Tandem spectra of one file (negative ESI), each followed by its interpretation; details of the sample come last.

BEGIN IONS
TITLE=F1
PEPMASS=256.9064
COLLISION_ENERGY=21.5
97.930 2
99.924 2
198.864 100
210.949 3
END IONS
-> Reads as inorganic or metal-containing ion. A better scan would help confirm this. Estimated probability 0.78. Elutes at 7.4 min.

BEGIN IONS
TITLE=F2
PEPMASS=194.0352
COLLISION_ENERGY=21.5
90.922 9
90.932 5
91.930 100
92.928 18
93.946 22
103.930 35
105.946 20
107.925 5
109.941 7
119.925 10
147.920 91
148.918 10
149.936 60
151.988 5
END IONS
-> Reads as inorganic or metal-containing ion. Estimated probability 0.80. The spectrum may be mixed. Elutes at 7.4 min.

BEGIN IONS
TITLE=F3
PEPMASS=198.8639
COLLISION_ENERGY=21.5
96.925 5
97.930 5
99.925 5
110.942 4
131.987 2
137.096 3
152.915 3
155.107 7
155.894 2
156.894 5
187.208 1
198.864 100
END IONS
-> Reads as inorganic or metal-containing ion. Estimated probability 0.80. Elutes at 7.4 min.

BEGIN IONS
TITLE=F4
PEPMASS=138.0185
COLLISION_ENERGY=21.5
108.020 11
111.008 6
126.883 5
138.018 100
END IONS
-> Reads as inorganic or metal-containing ion. A better scan would help confirm this. Estimated probability 0.78. Elutes at 7.4 min.

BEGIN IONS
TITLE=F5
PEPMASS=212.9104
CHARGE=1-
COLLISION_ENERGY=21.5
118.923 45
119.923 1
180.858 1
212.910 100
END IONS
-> Reads as inorganic or metal-containing ion. Estimated probability 0.80. Elutes at 7.4 min.

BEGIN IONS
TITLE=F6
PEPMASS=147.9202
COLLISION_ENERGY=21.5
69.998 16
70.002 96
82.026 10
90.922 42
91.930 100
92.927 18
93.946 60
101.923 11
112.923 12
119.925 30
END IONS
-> Reads as inorganic or metal-containing ion. Estimated probability 0.80. Elutes at 7.4 min.

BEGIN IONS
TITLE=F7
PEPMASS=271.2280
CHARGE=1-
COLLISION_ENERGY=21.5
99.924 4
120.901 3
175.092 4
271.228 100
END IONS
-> Ion formula probably C16H31O3-. Elutes at 7.4 min.

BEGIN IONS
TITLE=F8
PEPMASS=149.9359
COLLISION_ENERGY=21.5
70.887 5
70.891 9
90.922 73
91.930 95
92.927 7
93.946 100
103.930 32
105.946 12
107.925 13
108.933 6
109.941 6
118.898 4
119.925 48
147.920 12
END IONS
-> Reads as inorganic or metal-containing ion. Estimated probability 0.80. Elutes at 7.4 min.

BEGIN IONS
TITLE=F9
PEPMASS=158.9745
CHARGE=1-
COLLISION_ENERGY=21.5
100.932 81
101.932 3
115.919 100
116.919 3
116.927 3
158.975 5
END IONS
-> Reads as inorganic or metal-containing ion. Estimated probability 0.80. Elutes at 7.4 min.

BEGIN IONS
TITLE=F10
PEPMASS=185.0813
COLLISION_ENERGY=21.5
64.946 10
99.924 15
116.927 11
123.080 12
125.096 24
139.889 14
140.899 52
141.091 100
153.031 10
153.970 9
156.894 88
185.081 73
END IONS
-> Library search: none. Formula: undetermined. Precursor loses CO2 to 141.091. Elutes at 7.4 min.

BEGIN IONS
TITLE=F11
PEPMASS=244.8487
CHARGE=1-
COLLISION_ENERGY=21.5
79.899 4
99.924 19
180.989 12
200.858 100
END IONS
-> Reads as inorganic or metal-containing ion. A better scan would help confirm this. Estimated probability 0.78. Elutes at 7.4 min.

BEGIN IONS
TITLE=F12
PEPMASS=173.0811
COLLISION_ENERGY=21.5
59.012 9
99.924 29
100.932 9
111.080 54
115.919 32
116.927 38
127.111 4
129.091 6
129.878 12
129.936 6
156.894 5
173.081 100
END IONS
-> Reads as inorganic or metal-containing ion. A better scan would help confirm this. Estimated probability 0.78. Elutes at 7.4 min.

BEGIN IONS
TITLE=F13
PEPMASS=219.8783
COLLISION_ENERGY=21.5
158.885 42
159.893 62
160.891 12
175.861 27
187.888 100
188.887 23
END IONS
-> Reads as inorganic or metal-containing ion. Estimated probability 0.80. The spectrum may be mixed. Elutes at 7.4 min.

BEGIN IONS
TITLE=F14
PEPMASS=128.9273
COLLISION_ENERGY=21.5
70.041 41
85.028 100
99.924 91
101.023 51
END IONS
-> Reads as inorganic or metal-containing ion. A better scan would help confirm this. Estimated probability 0.78. The spectrum may be mixed. Elutes at 7.4 min.

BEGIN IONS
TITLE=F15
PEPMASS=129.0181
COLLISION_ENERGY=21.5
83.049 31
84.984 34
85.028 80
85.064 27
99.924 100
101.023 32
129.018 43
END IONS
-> Reads as inorganic or metal-containing ion. Estimated probability 0.80. The spectrum may be mixed. Elutes at 7.4 min.

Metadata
Organism: Solanum lycopersicum
Acquired on: Thermo Q Exactive Plus Orbitrap
Study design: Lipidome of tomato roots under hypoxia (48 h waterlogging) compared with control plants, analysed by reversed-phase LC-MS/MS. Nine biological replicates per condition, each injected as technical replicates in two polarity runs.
Strain: Moneymaker
Method: C30 reversed phase, negative mode
Treatment: control (no waterlogging)
Material: roots
Extract: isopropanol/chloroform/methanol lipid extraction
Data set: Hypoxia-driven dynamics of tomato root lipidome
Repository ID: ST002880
